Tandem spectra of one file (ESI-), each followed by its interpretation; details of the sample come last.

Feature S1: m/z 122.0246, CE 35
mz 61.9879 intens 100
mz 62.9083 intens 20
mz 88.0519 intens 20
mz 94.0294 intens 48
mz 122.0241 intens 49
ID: Tentative composition C6H4NO2-. This scan alone may not settle the call. Much of the strong signal is not assigned to this ion. Retention 5.7 min.

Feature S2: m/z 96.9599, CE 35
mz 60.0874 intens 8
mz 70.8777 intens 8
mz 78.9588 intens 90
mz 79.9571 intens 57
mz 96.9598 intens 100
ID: Reads as inorganic or metal-containing ion. This scan alone may not settle the call. (p = 0.78). Retention 5.7 min.

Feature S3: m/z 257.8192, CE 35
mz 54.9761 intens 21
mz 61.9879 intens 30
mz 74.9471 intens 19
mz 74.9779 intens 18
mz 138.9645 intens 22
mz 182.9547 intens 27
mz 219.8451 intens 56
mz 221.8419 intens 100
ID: Reads as inorganic or metal-containing ion. (p = 0.80). Retention 5.7 min.

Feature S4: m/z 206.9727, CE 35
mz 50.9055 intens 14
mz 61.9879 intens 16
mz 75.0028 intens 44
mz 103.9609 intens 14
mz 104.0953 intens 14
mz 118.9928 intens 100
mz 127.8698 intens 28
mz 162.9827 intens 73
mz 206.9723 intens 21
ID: Reads as inorganic or metal-containing ion. (p = 0.80). Retention 5.6 min.

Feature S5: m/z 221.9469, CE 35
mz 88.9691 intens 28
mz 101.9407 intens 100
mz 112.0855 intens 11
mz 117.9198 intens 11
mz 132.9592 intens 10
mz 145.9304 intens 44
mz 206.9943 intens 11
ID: Reads as inorganic or metal-containing ion. (p = 0.80). Retention 5.7 min.

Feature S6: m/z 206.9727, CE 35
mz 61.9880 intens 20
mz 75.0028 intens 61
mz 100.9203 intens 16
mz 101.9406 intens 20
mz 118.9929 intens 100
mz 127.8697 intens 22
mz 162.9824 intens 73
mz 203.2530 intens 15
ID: Reads as inorganic or metal-containing ion. (p = 0.80). Retention 5.7 min.

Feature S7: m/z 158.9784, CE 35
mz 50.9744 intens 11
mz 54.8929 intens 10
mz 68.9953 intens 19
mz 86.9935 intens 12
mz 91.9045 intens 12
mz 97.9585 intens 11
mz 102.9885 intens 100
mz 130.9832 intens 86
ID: Probably not a sample metabolite as such: magnesium adduct ion, MgC3H3O6-. This scan alone may not settle the call. (p = 0.84). Retention 5.7 min.

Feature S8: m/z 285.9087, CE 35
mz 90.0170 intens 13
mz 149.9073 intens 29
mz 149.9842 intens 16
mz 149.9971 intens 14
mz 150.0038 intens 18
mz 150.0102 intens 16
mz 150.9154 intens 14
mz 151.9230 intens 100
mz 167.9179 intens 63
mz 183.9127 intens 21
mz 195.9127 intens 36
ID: Reads as inorganic or metal-containing ion. (p = 0.80). Retention 5.7 min.

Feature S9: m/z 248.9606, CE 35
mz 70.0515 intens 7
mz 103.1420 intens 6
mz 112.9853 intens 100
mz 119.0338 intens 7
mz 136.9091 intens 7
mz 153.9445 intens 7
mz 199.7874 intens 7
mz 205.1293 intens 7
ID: Reads as inorganic or metal-containing ion. (p = 0.65). Retention 5.7 min.

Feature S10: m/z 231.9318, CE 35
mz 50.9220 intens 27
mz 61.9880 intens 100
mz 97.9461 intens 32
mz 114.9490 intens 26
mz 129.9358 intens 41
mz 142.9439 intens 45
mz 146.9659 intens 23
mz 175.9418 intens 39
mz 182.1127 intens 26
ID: Reads as inorganic or metal-containing ion. (p = 0.80). Retention 5.7 min.

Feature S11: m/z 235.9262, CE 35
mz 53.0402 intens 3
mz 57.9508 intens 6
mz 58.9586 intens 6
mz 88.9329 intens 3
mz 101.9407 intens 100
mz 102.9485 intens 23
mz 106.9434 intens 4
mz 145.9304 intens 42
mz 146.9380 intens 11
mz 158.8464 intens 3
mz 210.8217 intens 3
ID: Reads as inorganic or metal-containing ion. (p = 0.80). Retention 5.7 min.

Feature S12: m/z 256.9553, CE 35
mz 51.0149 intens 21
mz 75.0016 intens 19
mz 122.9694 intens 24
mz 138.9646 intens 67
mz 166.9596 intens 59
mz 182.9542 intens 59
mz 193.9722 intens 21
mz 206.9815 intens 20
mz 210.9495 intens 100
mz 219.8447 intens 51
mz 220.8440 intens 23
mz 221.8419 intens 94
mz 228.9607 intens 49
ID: Reads as inorganic or metal-containing ion. (p = 0.80). Retention 5.7 min.

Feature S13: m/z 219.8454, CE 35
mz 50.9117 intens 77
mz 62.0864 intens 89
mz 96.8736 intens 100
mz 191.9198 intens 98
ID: Reads as inorganic or metal-containing ion. (p = 0.65). Retention 5.7 min.

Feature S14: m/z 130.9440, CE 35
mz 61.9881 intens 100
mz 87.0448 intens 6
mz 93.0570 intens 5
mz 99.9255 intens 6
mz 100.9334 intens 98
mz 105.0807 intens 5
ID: Reads as inorganic or metal-containing ion. (p = 0.80) The spectrum may be mixed. Retention 5.7 min.

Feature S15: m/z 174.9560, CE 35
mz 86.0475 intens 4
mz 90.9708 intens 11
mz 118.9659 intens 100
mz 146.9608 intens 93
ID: Probably not a sample metabolite as such: calcium adduct ion, CaC3H3O6-. (p = 0.89). Retention 5.7 min.

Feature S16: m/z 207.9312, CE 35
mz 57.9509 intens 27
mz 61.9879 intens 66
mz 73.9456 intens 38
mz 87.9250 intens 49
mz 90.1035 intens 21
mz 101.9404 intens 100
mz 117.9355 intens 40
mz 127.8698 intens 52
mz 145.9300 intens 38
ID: Reads as inorganic or metal-containing ion. (p = 0.80). Retention 5.7 min.

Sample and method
Organism or sample type: Vibrio cholerae
Mass spectrometer: Thermo Fusion Orbitrap
Strain: N16961 background
Method: rp neg
Material: bacterial cells
Sample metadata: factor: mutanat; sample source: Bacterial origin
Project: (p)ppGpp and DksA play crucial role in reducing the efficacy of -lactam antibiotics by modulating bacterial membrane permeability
